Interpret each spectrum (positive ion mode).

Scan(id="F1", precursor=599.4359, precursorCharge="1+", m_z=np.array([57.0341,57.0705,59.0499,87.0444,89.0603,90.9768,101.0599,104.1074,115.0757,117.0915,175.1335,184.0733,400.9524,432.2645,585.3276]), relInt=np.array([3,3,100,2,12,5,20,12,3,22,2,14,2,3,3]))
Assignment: Tentatively CC(O)COC(C)COC(C)COC(C)COC(C)COCC(C)OCC(C)OCC(C)OCC(C)OCC(C)O or a related isomer (C30H62O11, [M+H]+). It comes off at 1881 s.
Structure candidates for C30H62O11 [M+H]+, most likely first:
- 0.30 PPG (10), CC(O)COC(C)COC(C)COC(C)COC(C)COC(C)COC(C)COC(C)COC(C)COC(C)CO
- 0.13 CC(O)COC(C)COC(C)COC(C)COC(C)COCC(C)OCC(C)OCC(C)OCC(C)OCC(C)O
- 0.57 not listed

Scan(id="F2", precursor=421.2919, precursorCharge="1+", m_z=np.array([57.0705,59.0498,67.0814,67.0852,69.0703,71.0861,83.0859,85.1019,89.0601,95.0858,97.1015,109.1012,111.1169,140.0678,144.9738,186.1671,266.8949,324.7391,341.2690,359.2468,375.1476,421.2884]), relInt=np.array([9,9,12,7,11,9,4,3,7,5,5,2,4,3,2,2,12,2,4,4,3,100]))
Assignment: Low-mass fragments fit 111.1169 C8H15+, 97.1015 C7H13+, 95.0858 C7H11+, 89.0601 C4H9O2+, 71.0861 C5H11+, 69.0703 C5H9+, 59.0498 C3H7O+, 57.0705 C4H9+. Commonly read as 89.0601 (polyethylene glycol unit), though other structures fit. Formula: undetermined. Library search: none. It comes off at 1882 s.

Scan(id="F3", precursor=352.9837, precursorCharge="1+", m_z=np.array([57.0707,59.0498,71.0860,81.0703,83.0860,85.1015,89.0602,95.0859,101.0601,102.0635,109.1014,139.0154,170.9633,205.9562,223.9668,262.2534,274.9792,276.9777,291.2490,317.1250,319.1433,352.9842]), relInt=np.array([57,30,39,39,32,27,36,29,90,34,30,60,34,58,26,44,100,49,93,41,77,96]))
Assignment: Low-mass fragments fit 109.1014 C8H13+, 101.0601 C5H9O2+, 95.0859 C7H11+, 89.0602 C4H9O2+, 83.0860 C6H11+, 81.0703 C6H9+, 71.0860 C5H11+, 59.0498 C3H7O+. Commonly read as 89.0602 (polyethylene glycol unit), though other structures fit. Formula: undetermined. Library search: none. It comes off at 1883 s.

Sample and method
Organism or sample type: Bathymodiolus brooksi
MS platform: Q Exactive
Preparation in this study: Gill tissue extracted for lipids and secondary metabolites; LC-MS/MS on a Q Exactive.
Material: gill tissue
Project: Bathymodiolus comp
